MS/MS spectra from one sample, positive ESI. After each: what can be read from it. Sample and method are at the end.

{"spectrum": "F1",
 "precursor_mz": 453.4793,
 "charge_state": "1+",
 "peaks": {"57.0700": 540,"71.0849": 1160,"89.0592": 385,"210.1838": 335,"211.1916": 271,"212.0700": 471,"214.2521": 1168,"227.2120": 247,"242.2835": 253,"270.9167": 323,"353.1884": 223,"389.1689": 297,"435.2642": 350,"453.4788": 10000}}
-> Ion formula probably C29H61N2O+. RT 934 s.

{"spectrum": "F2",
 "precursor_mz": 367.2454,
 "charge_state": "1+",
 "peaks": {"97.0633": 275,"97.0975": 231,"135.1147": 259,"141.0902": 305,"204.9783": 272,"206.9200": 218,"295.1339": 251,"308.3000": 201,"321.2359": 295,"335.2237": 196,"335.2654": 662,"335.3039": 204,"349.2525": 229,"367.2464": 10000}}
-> Ion formula probably C19H36NaO5+. Another ion of the same compound would help confirm this. RT 940 s.

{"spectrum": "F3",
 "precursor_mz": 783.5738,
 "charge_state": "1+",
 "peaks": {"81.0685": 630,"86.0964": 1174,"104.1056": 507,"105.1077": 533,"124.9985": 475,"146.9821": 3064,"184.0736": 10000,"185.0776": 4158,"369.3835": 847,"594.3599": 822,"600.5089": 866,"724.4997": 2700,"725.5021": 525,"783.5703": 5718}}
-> Neutral losses: C3H9N to 724.4997. Formula: undetermined. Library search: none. RT 943 s.

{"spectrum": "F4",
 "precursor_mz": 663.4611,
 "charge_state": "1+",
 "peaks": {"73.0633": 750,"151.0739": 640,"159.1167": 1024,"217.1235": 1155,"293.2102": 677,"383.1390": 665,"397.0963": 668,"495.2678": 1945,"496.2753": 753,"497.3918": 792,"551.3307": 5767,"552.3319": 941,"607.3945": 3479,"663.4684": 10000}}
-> Neutral losses: C4H8 to 607.3945. Formula: undetermined. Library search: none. RT 944 s.

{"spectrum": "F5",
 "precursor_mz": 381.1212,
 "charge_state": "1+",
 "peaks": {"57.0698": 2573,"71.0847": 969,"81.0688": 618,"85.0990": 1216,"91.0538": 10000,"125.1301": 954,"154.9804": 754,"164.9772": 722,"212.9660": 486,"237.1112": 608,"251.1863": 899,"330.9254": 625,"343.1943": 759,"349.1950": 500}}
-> Formula: undetermined. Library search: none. RT 944 s.

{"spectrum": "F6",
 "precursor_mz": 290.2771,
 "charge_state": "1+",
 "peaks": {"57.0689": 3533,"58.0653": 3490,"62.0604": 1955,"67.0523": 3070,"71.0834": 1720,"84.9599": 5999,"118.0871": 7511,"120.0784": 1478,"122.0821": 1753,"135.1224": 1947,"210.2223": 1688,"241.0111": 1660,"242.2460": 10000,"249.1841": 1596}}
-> Formula: undetermined. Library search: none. RT 945 s.

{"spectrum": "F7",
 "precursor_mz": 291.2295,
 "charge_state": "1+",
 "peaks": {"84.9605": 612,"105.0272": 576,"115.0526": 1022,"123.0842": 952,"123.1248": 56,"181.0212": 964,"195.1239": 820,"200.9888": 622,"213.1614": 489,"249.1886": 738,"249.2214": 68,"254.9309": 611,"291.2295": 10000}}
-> Ion formula C17H32NaO2+; adduct and structure open. Another ion of the same compound would help confirm this. RT 946 s.

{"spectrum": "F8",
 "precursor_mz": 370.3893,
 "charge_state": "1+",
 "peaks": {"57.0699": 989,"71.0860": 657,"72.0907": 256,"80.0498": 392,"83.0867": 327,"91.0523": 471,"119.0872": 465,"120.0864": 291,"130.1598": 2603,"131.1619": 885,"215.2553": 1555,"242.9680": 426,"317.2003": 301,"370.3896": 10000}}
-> Ion formula probably C23H49N2O+. The selected precursor is its M+1 isotope peak. (p = 0.79). RT 948 s.

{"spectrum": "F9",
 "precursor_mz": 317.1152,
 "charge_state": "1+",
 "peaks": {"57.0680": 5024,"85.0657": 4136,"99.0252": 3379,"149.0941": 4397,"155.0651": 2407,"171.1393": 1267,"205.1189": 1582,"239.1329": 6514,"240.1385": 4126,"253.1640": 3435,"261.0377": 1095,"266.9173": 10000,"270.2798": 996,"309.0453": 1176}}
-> Formula: undetermined. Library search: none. RT 949 s.

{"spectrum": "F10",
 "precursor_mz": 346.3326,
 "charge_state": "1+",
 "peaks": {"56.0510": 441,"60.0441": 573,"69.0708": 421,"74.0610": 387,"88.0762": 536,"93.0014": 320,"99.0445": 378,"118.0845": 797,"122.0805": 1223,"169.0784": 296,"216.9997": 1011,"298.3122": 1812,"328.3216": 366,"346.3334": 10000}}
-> Ion formula probably C20H44NO3+. (p = 0.80). RT 952 s.
Peak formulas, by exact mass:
- 346.3334: precursor
- 328.3216: C20H42NO2+
- 298.3122: C19H40NO+
- 122.0805: C4H12NO3+
- 99.0445: C5H7O2+
- 88.0762: C4H10NO+
- 74.0610: C3H8NO+
- 69.0708: C5H9+
- 60.0441: C2H6NO+

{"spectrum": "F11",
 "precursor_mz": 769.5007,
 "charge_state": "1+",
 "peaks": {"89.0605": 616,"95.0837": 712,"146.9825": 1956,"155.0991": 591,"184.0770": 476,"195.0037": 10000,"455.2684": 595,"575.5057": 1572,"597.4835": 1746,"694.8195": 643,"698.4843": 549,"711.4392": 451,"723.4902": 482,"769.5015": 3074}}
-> C40H75NaO10P+; most likely C40H75O10P as [M+Na]+. No structure assigned. Class: Glycerophospholipids. (p = 0.89). RT 955 s.
Peak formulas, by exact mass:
- 769.5015: precursor
- 723.4902: C39H73NaO8P+
- 575.5057: C37H67O4+
- 195.0037: C3H9NaO6P+
- 146.9825: C2H5NaO4P+

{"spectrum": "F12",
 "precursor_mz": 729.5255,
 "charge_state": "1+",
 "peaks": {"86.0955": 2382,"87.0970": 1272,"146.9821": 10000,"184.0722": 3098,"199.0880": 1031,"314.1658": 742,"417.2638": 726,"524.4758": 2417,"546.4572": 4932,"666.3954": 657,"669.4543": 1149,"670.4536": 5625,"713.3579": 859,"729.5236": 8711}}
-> Tentatively the lipid PC 30:0 (C38H76NO8P, [M+Na]+). The selected precursor is its M+1 isotope peak. (p = 0.62). RT 956 s.

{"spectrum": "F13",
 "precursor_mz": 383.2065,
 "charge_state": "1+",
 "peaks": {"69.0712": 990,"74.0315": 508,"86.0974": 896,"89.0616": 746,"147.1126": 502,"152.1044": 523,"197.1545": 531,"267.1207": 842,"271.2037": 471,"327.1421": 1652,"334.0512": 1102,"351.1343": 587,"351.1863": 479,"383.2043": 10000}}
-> Neutral losses: C4H8 to 327.1421. Formula: undetermined. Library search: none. RT 957 s.

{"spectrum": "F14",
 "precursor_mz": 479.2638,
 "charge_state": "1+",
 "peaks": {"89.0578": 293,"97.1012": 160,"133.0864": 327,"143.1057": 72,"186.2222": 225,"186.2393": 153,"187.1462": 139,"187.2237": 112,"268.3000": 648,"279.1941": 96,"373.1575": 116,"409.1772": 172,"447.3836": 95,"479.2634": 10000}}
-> Formula: undetermined. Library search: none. RT 958 s.

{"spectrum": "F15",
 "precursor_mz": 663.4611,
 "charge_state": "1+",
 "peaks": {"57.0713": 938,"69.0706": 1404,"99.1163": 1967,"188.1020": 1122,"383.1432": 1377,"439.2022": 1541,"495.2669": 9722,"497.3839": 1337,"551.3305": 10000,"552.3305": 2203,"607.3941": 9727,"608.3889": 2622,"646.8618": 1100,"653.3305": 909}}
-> Formula: undetermined. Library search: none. RT 974 s.

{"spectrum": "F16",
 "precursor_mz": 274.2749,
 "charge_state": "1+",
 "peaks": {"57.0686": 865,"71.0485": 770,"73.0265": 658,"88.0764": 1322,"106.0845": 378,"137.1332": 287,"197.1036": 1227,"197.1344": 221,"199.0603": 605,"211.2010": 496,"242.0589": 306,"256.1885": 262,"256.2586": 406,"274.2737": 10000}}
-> Ion formula C16H36NO2+; adduct and structure open. RT 978 s.

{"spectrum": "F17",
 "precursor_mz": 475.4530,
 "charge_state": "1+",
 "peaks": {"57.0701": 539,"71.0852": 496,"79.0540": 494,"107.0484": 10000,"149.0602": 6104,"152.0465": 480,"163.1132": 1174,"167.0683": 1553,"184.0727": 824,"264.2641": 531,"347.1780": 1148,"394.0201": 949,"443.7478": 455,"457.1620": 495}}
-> Tentative formulas, best first: C32H59O2+ 0.62. If C32H59O2+: assigned ions: 107.0484 C7H7O+, 79.0540 C6H7+, 71.0852 C5H11+, 57.0701 C4H9+. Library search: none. RT 979 s.

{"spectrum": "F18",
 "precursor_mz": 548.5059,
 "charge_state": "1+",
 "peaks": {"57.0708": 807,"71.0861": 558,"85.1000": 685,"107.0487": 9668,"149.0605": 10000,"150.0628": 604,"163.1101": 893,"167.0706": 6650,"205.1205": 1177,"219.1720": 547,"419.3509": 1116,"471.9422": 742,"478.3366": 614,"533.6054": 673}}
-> [M+NH4]+ of C35H62O3; probably Irganox 1076, CCCCCCCCCCCCCCCCCCOC(=O)CCc1cc(C(C)(C)C)c(O)c(C(C)(C)C)c1 or a near isomer. Class: Fatty Acyls. (p = 0.81). RT 982 s.
Chance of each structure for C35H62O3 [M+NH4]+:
- Irganox 1076, CCCCCCCCCCCCCCCCCCOC(=O)CCc1cc(C(C)(C)C)c(O)c(C(C)(C)C)c1, p=81%
- none of these, p=19%
Peak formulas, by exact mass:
- 419.3509: C27H47O3+
- 167.0706: C9H11O3+
- 149.0605: C9H9O2+
- 107.0487: C7H7O+
- 71.0861: C5H11+
- 57.0708: C4H9+

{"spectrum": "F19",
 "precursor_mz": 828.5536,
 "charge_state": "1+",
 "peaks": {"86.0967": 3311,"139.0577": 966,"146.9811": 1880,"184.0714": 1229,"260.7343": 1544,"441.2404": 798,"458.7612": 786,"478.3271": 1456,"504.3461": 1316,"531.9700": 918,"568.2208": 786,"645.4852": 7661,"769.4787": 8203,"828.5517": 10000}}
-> Ion formula probably C46H80NNaO8P+. (p = 0.58). RT 986 s.
Peak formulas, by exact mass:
- 828.5517: precursor
- 769.4787: C43H71NaO8P+
- 146.9811: C2H5NaO4P+
- 86.0967: C5H12N+

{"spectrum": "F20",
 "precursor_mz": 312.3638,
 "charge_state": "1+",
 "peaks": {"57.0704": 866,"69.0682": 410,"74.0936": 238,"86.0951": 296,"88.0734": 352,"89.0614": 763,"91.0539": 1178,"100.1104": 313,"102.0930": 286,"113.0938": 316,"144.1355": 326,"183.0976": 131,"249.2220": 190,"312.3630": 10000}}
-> Ion formula probably C21H46N+. This scan alone may not settle the call. RT 988 s.

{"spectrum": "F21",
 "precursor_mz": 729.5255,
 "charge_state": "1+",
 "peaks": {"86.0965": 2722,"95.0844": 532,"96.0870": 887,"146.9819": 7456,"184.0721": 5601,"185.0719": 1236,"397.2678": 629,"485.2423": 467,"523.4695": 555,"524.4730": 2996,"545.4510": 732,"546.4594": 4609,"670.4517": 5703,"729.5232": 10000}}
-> Tentatively the lipid PC 30:0 (C38H76NO8P, [M+Na]+). The selected precursor is its M+1 isotope peak. (p = 0.65). RT 994 s.

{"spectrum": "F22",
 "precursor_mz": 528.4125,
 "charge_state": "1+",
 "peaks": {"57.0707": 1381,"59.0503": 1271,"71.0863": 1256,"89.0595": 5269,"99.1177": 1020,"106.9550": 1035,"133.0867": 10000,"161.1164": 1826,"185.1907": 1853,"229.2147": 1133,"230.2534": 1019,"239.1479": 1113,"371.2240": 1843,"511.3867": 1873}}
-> Tentatively CCCCCCCCCCOCCOCCOCCOCCOCCOCCOCCOCCO or a related isomer (C26H54O9, [M+NH4]+). (p = 0.68). RT 998 s.
Chance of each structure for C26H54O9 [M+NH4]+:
- CCCCCCCCCCOCCOCCOCCOCCOCCOCCOCCOCCO, p=68%
- none of these, p=32%
Peak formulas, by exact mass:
- 511.3867: C26H55O9+
- 239.1479: C10H23O6+
- 185.1907: C12H25O+
- 161.1164: C8H17O3+
- 133.0867: C6H13O3+
- 99.1177: C7H15+
- 89.0595: C4H9O2+
- 71.0863: C5H11+
- 57.0707: C4H9+

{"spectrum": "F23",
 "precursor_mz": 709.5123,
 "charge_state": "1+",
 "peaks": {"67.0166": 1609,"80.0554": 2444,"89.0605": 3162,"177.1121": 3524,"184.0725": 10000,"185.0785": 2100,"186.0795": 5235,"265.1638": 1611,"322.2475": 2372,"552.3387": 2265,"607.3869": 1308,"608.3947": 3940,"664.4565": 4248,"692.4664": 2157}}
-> Neutral losses: C2H7N to 664.4565. Formula: undetermined. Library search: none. RT 1001 s.

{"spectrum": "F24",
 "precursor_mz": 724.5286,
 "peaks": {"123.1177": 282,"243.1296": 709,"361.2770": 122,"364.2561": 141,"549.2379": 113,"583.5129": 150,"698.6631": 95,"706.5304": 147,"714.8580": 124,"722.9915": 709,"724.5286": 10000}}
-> Ion formula probably C41H75NO7P+. RT 1003 s.

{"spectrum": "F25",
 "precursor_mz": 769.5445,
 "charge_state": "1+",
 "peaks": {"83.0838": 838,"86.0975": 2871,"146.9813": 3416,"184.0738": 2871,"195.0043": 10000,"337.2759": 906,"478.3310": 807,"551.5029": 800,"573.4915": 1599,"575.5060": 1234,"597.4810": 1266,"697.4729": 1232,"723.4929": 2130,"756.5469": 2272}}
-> Formula: undetermined. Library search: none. RT 1008 s.

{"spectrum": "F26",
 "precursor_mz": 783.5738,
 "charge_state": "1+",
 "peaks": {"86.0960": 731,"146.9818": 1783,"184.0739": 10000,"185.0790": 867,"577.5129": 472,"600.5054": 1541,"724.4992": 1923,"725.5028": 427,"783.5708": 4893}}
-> Neutral losses: C3H9N to 724.4992. Formula: undetermined. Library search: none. RT 1010 s.

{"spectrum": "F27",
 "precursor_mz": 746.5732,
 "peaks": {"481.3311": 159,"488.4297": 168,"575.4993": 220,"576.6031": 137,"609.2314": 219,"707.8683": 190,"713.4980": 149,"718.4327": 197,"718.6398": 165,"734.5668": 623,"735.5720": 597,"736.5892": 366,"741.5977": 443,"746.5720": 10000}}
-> Likely the lipid PC 33:1 (C41H80NO8P, [M+H]+). RT 1011 s.

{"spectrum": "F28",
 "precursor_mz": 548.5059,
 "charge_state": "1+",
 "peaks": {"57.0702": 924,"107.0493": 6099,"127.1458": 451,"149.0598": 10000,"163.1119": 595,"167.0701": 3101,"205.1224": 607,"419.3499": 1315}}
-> [M+NH4]+ of C35H62O3; probably Irganox 1076, CCCCCCCCCCCCCCCCCCOC(=O)CCc1cc(C(C)(C)C)c(O)c(C(C)(C)C)c1 or a near isomer. Class: Fatty Acyls. (p = 0.80). RT 1013 s.
Chance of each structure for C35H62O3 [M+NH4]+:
- Irganox 1076, CCCCCCCCCCCCCCCCCCOC(=O)CCc1cc(C(C)(C)C)c(O)c(C(C)(C)C)c1, p=80%
- none of these, p=20%
Peak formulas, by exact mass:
- 419.3499: C27H47O3+
- 205.1224: C13H17O2+
- 167.0701: C9H11O3+
- 163.1119: C11H15O+
- 149.0598: C9H9O2+
- 107.0493: C7H7O+
- 57.0702: C4H9+

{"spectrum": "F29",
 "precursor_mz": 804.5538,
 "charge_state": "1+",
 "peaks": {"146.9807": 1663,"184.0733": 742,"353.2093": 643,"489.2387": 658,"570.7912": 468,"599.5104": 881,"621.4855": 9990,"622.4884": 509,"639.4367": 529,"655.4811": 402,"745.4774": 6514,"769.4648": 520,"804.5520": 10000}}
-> C44H80NNaO8P+; most likely C44H80NO8P as [M+Na]+. No structure assigned. Class: Glycerophospholipids. (p = 0.90). RT 1013 s.
Peak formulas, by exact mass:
- 804.5520: precursor
- 745.4774: C41H71NaO8P+
- 655.4811: C39H69NaO4P+
- 599.5104: C34H73NaO4P+
- 489.2387: C25H39NaO6P+

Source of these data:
Sample origin: Mus musculus
Mass spectrometer: 6545 Q-TOF LC/MS
Extract: chloroform-methanol-water (1:3:1)
Health: ARDS model
Treatment: LPS ARDS plus IL10 engineered EVs
Material: bronchoalveolar lavage fluid
Latitude and longitude as deposited: 40.00 N, 83.02 W
Data set: Metadata upload MSV000089900 -GNPS - Untargeted metabolomics of mice BALF (treatment of ARDS with engineered EVs) (POSITIVE mode)
Keywords: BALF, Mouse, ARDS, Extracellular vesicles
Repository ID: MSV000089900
